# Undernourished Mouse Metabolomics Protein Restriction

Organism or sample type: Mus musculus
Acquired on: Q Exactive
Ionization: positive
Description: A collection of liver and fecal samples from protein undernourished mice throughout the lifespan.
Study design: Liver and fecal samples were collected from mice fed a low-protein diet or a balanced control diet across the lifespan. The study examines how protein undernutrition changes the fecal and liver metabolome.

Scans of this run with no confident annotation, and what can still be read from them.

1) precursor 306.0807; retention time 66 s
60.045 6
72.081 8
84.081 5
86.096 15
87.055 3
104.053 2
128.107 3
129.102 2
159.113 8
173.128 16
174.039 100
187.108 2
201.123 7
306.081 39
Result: Losses from the precursor: C5H8O4 to 174.039. Small ions: 86.096 C5H12N+, 84.081 C5H10N+, 72.081 C4H10N+, 60.045 C2H6NO+.

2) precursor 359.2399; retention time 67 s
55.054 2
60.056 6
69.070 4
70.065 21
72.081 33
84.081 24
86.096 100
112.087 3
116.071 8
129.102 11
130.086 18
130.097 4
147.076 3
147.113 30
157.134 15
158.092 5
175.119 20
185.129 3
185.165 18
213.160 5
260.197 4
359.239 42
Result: Tentatively alanylleucylarginine, CC(C)CC(NC(=O)C(C)N)C(=O)NC(CCCN=C(N)N)C(=O)O or a related isomer (C15H30N6O4, [M+H]+). Likely class: Polypeptides.
Candidates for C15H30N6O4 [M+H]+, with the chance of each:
leucylalanylarginine, CC(C)CC(N)C(=O)NC(C)C(=O)NC(CCCN=C(N)N)C(=O)O (0.06)
alanylleucylarginine, CC(C)CC(NC(=O)C(C)N)C(=O)NC(CCCN=C(N)N)C(=O)O (0.05)
not listed (0.89)
Peak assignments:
m/z 359.239 C15H31N6O4+ precursor
m/z 260.197 C12H26N3O3+ (loss of C3H5N3O)
m/z 213.160 C11H21N2O2+ (loss of C4H10N4O2)
m/z 185.165 C10H21N2O+ (loss of C5H10N4O3)
m/z 175.119 C6H15N4O2+ (loss of C9H16N2O2)
m/z 158.092 C6H12N3O2+
m/z 157.134 C8H17N2O+
m/z 147.113 C6H15N2O2+
m/z 130.086 C6H12NO2+
m/z 129.102 C6H13N2O+
m/z 116.071 C5H10NO2+
m/z 86.096 C5H12N+
m/z 84.081 C5H10N+
m/z 72.081 C4H10N+
m/z 70.065 C4H8N+
m/z 69.070 C5H9+

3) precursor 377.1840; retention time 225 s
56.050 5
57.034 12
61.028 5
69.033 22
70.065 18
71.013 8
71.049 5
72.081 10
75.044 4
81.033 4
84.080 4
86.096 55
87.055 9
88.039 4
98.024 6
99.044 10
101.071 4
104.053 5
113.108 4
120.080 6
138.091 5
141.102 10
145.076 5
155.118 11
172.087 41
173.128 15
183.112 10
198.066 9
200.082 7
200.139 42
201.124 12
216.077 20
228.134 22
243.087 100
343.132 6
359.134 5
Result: Small ions: 173.128 C8H17N2O2+, 172.087 C10H10N3+, 155.118 C8H15N2O+, 141.102 C7H13N2O+, 120.080 C8H10N+, 99.044 C5H7O2+, 98.024 C4H4NO2+, 87.055 C3H7N2O+, 86.096 C5H12N+, 72.081 C4H10N+, 71.013 C3H3O2+, 70.065 C4H8N+, 69.033 C4H5O+, 57.034 C3H5O+, 56.050 C3H6N+.

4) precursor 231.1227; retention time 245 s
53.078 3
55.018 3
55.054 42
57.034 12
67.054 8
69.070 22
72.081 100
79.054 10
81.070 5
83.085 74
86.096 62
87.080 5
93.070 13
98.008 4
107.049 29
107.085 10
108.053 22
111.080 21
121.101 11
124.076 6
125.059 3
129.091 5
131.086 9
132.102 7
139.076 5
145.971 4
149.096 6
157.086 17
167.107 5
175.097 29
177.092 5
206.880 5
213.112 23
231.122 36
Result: Losses from the precursor: H2O to 213.112, C6H10O5 to 69.070. Small ions: 167.107 C10H15O2+, 157.086 C8H13O3+, 129.091 C7H13O2+, 124.076 C7H10NO+, 121.101 C9H13+, 111.080 C7H11O+, 107.085 C8H11+, 93.070 C7H9+, 87.080 C5H11O+, 86.096 C5H12N+, 83.085 C6H11+, 81.070 C6H9+, 79.054 C6H7+, 72.081 C4H10N+, 69.070 C5H9+, 67.054 C5H7+, 57.034 C3H5O+, 55.054 C4H7+.

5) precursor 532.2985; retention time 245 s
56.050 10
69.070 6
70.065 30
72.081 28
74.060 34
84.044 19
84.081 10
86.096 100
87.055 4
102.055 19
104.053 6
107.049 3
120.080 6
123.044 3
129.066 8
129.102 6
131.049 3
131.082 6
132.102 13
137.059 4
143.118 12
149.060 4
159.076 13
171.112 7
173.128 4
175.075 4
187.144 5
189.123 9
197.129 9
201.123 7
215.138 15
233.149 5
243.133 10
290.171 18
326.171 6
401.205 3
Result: Best ion formula, uncertain: C23H42N5O9+.
Peak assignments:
m/z 326.171 C15H24N3O5+
m/z 290.171 C12H24N3O5+
m/z 243.133 C11H19N2O4+
m/z 233.149 C10H21N2O4+
m/z 215.138 C10H19N2O3+
m/z 201.123 C9H17N2O3+
m/z 197.129 C10H17N2O2+
m/z 189.123 C8H17N2O3+
m/z 187.144 C9H19N2O2+
m/z 173.128 C8H17N2O2+
m/z 171.112 C8H15N2O2+
m/z 159.076 C6H11N2O3+
m/z 149.060 C9H9O2+
m/z 143.118 C7H15N2O+
m/z 132.102 C6H14NO2+
m/z 131.082 C5H11N2O2+
m/z 129.102 C6H13N2O+
m/z 129.066 C5H9N2O2+
m/z 120.080 C8H10N+
m/z 102.055 C4H8NO2+
m/z 86.096 C5H12N+
m/z 84.081 C5H10N+
m/z 84.044 C4H6NO+
m/z 74.060 C3H8NO+
m/z 72.081 C4H10N+
m/z 70.065 C4H8N+
m/z 69.070 C5H9+
m/z 56.050 C3H6N+

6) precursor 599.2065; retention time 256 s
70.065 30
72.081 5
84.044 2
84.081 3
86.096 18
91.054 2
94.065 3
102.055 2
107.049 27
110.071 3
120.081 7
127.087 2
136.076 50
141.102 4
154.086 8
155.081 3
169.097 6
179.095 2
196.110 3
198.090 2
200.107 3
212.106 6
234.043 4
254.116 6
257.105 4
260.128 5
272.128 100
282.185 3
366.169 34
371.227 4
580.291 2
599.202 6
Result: Small ions: 169.097 C8H13N2O2+, 154.086 C8H12NO2+, 136.076 C8H10NO+, 120.081 C8H10N+, 107.049 C7H7O+, 86.096 C5H12N+, 70.065 C4H8N+.

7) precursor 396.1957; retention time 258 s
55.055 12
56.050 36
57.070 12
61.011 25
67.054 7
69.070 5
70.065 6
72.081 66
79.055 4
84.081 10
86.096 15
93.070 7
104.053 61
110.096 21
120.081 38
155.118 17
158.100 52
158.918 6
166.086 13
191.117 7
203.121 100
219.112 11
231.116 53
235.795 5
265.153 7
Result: Tentatively Met-Val-Phe, CSCCC(N)C(=O)NC(C(=O)NC(Cc1ccccc1)C(=O)O)C(C)C or a related isomer (C19H29N3O4S, [M+H]+).
Candidates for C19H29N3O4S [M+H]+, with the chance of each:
Met-Val-Phe, CSCCC(N)C(=O)NC(C(=O)NC(Cc1ccccc1)C(=O)O)C(C)C (0.67)
not listed (0.33)
Peak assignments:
m/z 231.116 C10H19N2O2S+ (loss of C9H11NO2)
m/z 219.112 C12H15N2O2+ (loss of C7H15NO2S)
m/z 203.121 C9H19N2OS+ (loss of C10H11NO3)
m/z 191.117 C11H15N2O+
m/z 166.086 C9H12NO2+
m/z 158.100 C8H16NS+
m/z 155.118 C8H15N2O+
m/z 120.081 C8H10N+
m/z 110.096 C7H12N+
m/z 104.053 C4H10NS+
m/z 93.070 C7H9+
m/z 86.096 C5H12N+
m/z 84.081 C5H10N+
m/z 79.055 C6H7+
m/z 72.081 C4H10N+
m/z 70.065 C4H8N+
m/z 69.070 C5H9+
m/z 67.054 C5H7+
m/z 61.011 C2H5S+
m/z 57.070 C4H9+
m/z 56.050 C3H6N+
m/z 55.055 C4H7+

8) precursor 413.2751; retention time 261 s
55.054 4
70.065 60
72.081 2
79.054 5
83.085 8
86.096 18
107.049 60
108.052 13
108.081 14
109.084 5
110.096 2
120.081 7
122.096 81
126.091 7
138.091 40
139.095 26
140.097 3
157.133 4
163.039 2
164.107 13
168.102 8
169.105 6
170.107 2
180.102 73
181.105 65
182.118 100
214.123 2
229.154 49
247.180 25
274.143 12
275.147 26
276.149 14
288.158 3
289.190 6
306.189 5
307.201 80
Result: Best ion formula, uncertain: C20H37N4O5+. A better scan would help confirm this.
Peak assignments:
m/z 307.201 C17H27N2O3+ (loss of C3H10N2O2)
m/z 289.190 C17H25N2O2+ (loss of C3H12N2O3)
m/z 247.180 C15H23N2O+ (loss of C5H14N2O4)
m/z 229.154 C11H21N2O3+ (loss of C9H16N2O2)
m/z 182.118 C10H16NO2+
m/z 180.102 C10H14NO2+
m/z 168.102 C9H14NO2+
m/z 164.107 C10H14NO+
m/z 157.133 C8H17N2O+
m/z 138.091 C8H12NO+
m/z 126.091 C7H12NO+
m/z 122.096 C8H12N+
m/z 120.081 C8H10N+
m/z 108.081 C7H10N+
m/z 107.049 C7H7O+
m/z 86.096 C5H12N+
m/z 83.085 C6H11+
m/z 79.054 C6H7+
m/z 70.065 C4H8N+

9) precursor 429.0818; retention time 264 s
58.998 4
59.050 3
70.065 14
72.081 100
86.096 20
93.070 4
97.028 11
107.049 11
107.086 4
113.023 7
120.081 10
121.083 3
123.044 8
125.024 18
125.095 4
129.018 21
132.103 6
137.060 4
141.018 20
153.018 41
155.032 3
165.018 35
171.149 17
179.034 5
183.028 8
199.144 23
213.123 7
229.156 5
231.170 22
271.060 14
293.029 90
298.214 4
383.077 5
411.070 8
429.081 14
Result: Small ions: 171.149 C9H19N2O+, 141.018 C6H5O4+, 129.018 C5H5O4+, 125.024 C6H5O3+, 123.044 C7H7O2+, 120.081 C8H10N+, 113.023 C5H5O3+, 107.049 C7H7O+, 97.028 C5H5O2+, 86.096 C5H12N+, 72.081 C4H10N+, 70.065 C4H8N+. Tentative formulas, best first: C13H23N2O10P2+ 0.29; C13H21N2O12S+ 0.14.

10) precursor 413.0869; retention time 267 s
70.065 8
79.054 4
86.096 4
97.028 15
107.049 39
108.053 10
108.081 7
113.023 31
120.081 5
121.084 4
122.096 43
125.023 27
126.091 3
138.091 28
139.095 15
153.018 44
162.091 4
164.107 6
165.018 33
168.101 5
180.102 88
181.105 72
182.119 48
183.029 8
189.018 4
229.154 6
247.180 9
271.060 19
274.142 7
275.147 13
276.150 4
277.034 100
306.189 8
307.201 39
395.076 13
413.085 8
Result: Composition C21H17O9+; not identified further. A better scan would help confirm this. Much of the strong signal is not assigned to this ion.

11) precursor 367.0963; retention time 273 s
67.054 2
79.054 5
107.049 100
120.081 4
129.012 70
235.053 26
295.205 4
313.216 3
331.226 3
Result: Best ion formula, uncertain: C16H19N2O6S+. The call may need more than this one scan.
Peak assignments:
m/z 235.053 C11H11N2O2S+ (loss of C5H8O4)
m/z 129.012 C4H5N2OS+
m/z 107.049 C7H7O+
m/z 79.054 C6H7+

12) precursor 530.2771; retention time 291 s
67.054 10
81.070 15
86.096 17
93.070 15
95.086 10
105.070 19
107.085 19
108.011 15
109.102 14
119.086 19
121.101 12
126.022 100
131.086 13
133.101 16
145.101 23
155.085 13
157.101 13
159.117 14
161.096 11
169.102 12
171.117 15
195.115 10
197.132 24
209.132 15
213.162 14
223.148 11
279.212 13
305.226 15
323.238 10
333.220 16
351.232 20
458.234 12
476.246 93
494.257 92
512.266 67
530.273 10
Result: Likely formula C26H43NO8S ([M+H]+, ion C26H44NO8S+). Likely class: Steroids and steroid derivatives.
Candidates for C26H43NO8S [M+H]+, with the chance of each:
CC(C=CC(=O)NCCS(=O)(=O)O)C1CCC2C3C(O)C(O)C4CC(O)CCC4(C)C3CC(O)C12C (0.10)
not listed (0.90)
Peak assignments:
m/z 530.273 C26H44NO8S+ precursor
m/z 512.266 C26H42NO7S+ (loss of H2O)
m/z 494.257 C26H40NO6S+ (loss of 2 H2O)
m/z 476.246 C26H38NO5S+ (loss of 3 H2O)
m/z 458.234 C23H38O7S+•
m/z 351.232 C24H31O2+ (loss of C2H13NO6S)
m/z 333.220 C24H29O+ (loss of C2H15NO7S)
m/z 305.226 C23H29+
m/z 223.148 C17H19+
m/z 209.132 C16H17+
m/z 197.132 C15H17+
m/z 171.117 C13H15+
m/z 169.102 C13H13+
m/z 161.096 C11H13O+
m/z 159.117 C12H15+
m/z 157.101 C12H13+
m/z 155.085 C12H11+
m/z 145.101 C11H13+
m/z 133.101 C10H13+
m/z 131.086 C10H11+
m/z 126.022 C2H8NO3S+
m/z 121.101 C9H13+
m/z 119.086 C9H11+
m/z 109.102 C8H13+
m/z 108.011 C2H6NO2S+
m/z 107.085 C8H11+
m/z 105.070 C8H9+
m/z 95.086 C7H11+
m/z 93.070 C7H9+
m/z 86.096 C5H12N+
m/z 81.070 C6H9+
m/z 67.054 C5H7+

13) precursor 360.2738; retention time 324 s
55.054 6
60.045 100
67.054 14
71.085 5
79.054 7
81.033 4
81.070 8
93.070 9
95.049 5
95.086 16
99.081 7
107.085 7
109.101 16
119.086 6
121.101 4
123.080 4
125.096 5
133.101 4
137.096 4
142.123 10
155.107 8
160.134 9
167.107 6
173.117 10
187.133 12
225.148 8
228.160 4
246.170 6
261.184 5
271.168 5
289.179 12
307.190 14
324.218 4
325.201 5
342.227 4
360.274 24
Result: Best ion formula, uncertain: C19H38NO5+. A better scan would help confirm this.
Peak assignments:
m/z 360.274 C19H38NO5+ precursor
m/z 261.184 C17H25O2+ (loss of C2H13NO3)
m/z 246.170 C12H24NO4+ (loss of C7H14O)
m/z 187.133 C10H19O3+ (loss of C9H19NO2)
m/z 173.117 C9H17O3+ (loss of C10H21NO2)
m/z 167.107 C10H15O2+ (loss of C9H23NO3)
m/z 160.134 C8H18NO2+
m/z 155.107 C9H15O2+
m/z 142.123 C8H16NO+
m/z 137.096 C9H13O+
m/z 133.101 C10H13+
m/z 125.096 C8H13O+
m/z 119.086 C9H11+
m/z 109.101 C8H13+
m/z 107.085 C8H11+
m/z 99.081 C6H11O+
m/z 95.086 C7H11+
m/z 95.049 C6H7O+
m/z 93.070 C7H9+
m/z 81.070 C6H9+
m/z 81.033 C5H5O+
m/z 79.054 C6H7+
m/z 71.085 C5H11+
m/z 67.054 C5H7+
m/z 60.045 C2H6NO+
m/z 55.054 C4H7+

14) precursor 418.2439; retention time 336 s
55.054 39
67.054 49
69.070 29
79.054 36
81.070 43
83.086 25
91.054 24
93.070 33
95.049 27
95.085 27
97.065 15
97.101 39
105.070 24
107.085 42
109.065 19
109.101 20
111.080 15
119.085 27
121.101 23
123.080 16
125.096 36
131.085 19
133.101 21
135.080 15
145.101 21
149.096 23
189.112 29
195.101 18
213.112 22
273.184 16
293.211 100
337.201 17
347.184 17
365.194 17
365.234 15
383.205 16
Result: Likely formula C20H32O8 ([M+NH4]+, ion C20H36NO8+).
Peak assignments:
m/z 383.205 C20H31O7+ (loss of H2O + NH3)
m/z 337.201 C19H29O5+ (loss of CH7NO3)
m/z 293.211 C18H29O3+ (loss of C2H7NO5)
m/z 273.184 C18H25O2+ (loss of C2H11NO6)
m/z 213.112 C11H17O4+
m/z 195.101 C11H15O3+
m/z 189.112 C9H17O4+
m/z 149.096 C10H13O+
m/z 145.101 C11H13+
m/z 135.080 C9H11O+
m/z 133.101 C10H13+
m/z 131.085 C10H11+
m/z 125.096 C8H13O+
m/z 123.080 C8H11O+
m/z 121.101 C9H13+
m/z 119.085 C9H11+
m/z 111.080 C7H11O+
m/z 109.101 C8H13+
m/z 109.065 C7H9O+
m/z 107.085 C8H11+
m/z 105.070 C8H9+
m/z 97.101 C7H13+
m/z 97.065 C6H9O+
m/z 95.085 C7H11+
m/z 95.049 C6H7O+
m/z 93.070 C7H9+
m/z 91.054 C7H7+
m/z 83.086 C6H11+
m/z 81.070 C6H9+
m/z 79.054 C6H7+
m/z 69.070 C5H9+
m/z 67.054 C5H7+
m/z 55.054 C4H7+

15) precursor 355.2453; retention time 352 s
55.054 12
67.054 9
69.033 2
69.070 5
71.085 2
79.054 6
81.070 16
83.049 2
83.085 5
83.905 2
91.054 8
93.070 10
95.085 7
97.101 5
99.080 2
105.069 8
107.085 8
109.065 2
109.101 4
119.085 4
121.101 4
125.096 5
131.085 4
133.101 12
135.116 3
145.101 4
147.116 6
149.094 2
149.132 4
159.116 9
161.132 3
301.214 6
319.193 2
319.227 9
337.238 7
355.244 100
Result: Best ion formula, uncertain: C18H36NaO5+. A better scan would help confirm this.
Peak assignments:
m/z 355.244 C18H36NaO5+ precursor
m/z 161.132 C12H17+ (loss of C6H19NaO5)
m/z 159.116 C12H15+ (loss of C6H21NaO5)
m/z 149.132 C11H17+
m/z 149.094 C8H14NaO+
m/z 147.116 C11H15+
m/z 145.101 C11H13+
m/z 135.116 C10H15+
m/z 133.101 C10H13+
m/z 131.085 C10H11+
m/z 125.096 C8H13O+
m/z 121.101 C9H13+
m/z 119.085 C9H11+
m/z 109.101 C8H13+
m/z 109.065 C7H9O+
m/z 107.085 C8H11+
m/z 105.069 C8H9+
m/z 99.080 C6H11O+
m/z 97.101 C7H13+
m/z 95.085 C7H11+
m/z 93.070 C7H9+
m/z 91.054 C7H7+
m/z 83.085 C6H11+
m/z 83.049 C5H7O+
m/z 81.070 C6H9+
m/z 79.054 C6H7+
m/z 71.085 C5H11+
m/z 69.070 C5H9+
m/z 69.033 C4H5O+
m/z 67.054 C5H7+
m/z 55.054 C4H7+

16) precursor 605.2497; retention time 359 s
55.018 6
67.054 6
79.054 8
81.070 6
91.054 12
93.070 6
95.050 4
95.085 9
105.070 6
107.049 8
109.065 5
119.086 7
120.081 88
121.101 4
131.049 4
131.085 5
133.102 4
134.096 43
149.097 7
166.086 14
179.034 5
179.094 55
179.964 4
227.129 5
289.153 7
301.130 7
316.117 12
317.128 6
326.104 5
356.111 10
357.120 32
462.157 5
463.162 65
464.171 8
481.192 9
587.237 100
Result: Losses from the precursor: H2O to 587.237. Tentative formulas, best first: C33H37N2O9+ 0.65. If right, neutral C33H36N2O9, [M+H]+. Assuming C33H37N2O9+: peaks explained: 587.237 C33H35N2O8+, 464.171 C26H26NO7+, 317.128 C20H17N2O2+, 316.117 C17H18NO5+, 179.034 C9H7O4+, 166.086 C9H12NO2+, 149.097 C10H13O+, 134.096 C9H12N+, 131.085 C10H11+, 131.049 C9H7O+, 121.101 C9H13+, 120.081 C8H10N+, 119.086 C9H11+, 109.065 C7H9O+, 107.049 C7H7O+, 105.070 C8H9+, 95.085 C7H11+, 95.050 C6H7O+, 93.070 C7H9+, 91.054 C7H7+, 81.070 C6H9+, 79.054 C6H7+, 67.054 C5H7+, 55.018 C3H3O+.
